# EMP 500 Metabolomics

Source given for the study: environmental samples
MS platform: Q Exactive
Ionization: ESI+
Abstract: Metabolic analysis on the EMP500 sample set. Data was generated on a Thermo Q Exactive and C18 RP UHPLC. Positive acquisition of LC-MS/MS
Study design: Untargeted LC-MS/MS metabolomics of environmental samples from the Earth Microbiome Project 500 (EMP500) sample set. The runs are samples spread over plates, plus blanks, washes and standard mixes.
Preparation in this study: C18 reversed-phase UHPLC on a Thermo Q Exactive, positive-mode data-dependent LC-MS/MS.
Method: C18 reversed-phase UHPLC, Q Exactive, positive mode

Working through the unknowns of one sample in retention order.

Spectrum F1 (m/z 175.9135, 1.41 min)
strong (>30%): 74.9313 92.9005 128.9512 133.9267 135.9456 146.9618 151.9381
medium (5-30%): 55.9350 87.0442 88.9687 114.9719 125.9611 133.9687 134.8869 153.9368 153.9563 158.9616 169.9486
Likely inorganic or metal-containing ion.

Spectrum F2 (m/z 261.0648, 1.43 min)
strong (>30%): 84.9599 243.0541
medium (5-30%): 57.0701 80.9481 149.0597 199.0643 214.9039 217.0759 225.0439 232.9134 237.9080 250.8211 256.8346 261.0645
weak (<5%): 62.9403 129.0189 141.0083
Precursor loses H2O to 243.0541, CO2 to 217.0759. Small ions: 57.0701 C4H9+.

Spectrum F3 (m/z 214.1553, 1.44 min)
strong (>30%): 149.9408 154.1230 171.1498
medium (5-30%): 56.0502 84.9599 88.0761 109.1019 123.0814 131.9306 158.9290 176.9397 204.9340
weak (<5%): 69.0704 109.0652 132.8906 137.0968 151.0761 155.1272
Best ion formula, uncertain: C10H20N3O2+.
Peaks: 171.1498 C9H19N2O+ (loss of HNCO); 154.1230 C9H16NO+ (loss of CH4N2O); 137.0968 C9H13O+ (loss of CH7N3O); 123.0814 C8H11O+ (loss of C2H9N3O); 109.1019 C8H13+; 109.0652 C7H9O+; 88.0761 C4H10NO+; 69.0704 C5H9+; 56.0502 C3H6N+
Candidates for C10H19N3O2 [M+H]+, with the chance of each: 2-[1-(aminomethyl)cyclohexyl]-N-carbamoylacetamide, NCC1(CC(=O)NC(N)=O)CCCCC1 0.12; 6-[(4S,5R)-5-methyl-2-oxoimidazolidin-4-yl]hexanamide, CC1NC(=O)NC1CCCCCC(N)=O 0.07; other 0.81

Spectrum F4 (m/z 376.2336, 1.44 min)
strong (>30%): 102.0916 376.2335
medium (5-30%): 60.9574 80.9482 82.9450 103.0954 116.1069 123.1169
Best ion formula, uncertain: C18H34NO7+.
Peaks: 376.2335 precursor; 123.1169 C9H15+; 116.1069 C6H14NO+; 102.0916 C5H12NO+

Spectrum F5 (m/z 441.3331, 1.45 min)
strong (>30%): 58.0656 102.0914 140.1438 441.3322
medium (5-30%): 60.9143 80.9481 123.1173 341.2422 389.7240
Ion C24H45N2O5+, likely [M+H]+ of C24H44N2O5; structure open.
Peaks: 441.3322 precursor; 341.2422 C18H33N2O4+; 140.1438 C9H18N+; 123.1173 C9H15+; 102.0914 C5H12NO+; 58.0656 C3H8N+
Candidates for C24H44N2O5 [M+H]+, with the chance of each: CC1(C)CC(OC(=O)CCCCC(=O)OC2CC(C)(C)N(O)C(C)(C)C2)CC(C)(C)N1 (in silico) 0.12; other 0.88

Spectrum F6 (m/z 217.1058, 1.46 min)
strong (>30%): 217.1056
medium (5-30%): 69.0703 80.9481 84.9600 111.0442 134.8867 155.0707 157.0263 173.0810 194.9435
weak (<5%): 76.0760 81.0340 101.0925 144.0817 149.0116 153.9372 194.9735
Best ion formula, uncertain: C9H14N4NaO+. A better scan would help confirm this.

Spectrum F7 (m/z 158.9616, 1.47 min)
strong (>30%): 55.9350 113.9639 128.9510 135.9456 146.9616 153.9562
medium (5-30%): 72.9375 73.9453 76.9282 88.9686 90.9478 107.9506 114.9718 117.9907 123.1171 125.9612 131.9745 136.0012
Likely inorganic or metal-containing ion.

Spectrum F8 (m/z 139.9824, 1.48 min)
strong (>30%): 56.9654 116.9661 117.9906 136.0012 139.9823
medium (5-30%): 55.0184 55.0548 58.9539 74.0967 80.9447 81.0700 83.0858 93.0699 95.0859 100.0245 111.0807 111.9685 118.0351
No annotation.

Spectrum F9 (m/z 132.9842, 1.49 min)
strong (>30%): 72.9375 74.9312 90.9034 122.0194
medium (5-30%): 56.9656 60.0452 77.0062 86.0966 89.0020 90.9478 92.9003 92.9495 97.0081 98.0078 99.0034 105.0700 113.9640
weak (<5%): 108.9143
Unassigned.

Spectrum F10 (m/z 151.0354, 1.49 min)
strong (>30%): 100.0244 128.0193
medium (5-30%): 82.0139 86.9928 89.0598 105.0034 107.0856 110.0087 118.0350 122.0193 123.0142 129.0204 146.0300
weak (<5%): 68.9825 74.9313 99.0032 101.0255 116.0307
Likely magnesium adduct ion: MgC5H7N2O2+.

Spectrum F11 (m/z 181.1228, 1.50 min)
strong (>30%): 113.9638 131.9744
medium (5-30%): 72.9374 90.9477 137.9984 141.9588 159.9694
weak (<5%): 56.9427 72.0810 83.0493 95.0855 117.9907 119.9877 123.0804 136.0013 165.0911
Best ion formula, uncertain: C11H17O2+. May be an in-source fragment. Some main peaks are unassigned, so the spectrum may be mixed.

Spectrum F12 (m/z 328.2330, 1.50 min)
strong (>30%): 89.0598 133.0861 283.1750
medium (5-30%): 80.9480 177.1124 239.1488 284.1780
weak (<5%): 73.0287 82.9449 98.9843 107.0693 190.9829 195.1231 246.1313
Tentatively CCOCCOCCOCCOCCOCCOCCO (C14H30O7, [M+NH4]+). Likely class: Organooxygen compounds.
Peaks: 283.1750 C12H27O7+ (loss of C2H7N); 239.1488 C10H23O6+ (loss of C4H11NO); 177.1124 C8H17O4+; 133.0861 C6H13O3+; 89.0598 C4H9O2+
Candidates for C14H30O7 [M+NH4]+, with the chance of each: CCOCCOCCOCCOCCOCCOCCO 0.63; other 0.37

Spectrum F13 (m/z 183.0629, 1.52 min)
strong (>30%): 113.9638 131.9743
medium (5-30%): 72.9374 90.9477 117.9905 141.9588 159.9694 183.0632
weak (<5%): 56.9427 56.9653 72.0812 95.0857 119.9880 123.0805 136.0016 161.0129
Best ion formula, uncertain: C7H12NaO4+. Some main peaks are unassigned, so the spectrum may be mixed.

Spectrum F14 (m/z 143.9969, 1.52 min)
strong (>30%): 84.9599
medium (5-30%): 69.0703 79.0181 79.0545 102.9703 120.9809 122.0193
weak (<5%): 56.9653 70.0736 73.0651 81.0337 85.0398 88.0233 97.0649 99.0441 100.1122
Likely inorganic or metal-containing ion.

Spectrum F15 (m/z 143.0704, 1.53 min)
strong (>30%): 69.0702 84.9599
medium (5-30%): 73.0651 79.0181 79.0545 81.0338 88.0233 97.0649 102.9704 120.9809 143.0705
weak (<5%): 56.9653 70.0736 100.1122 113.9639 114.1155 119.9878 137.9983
Composition C7H11O3+; not identified further.
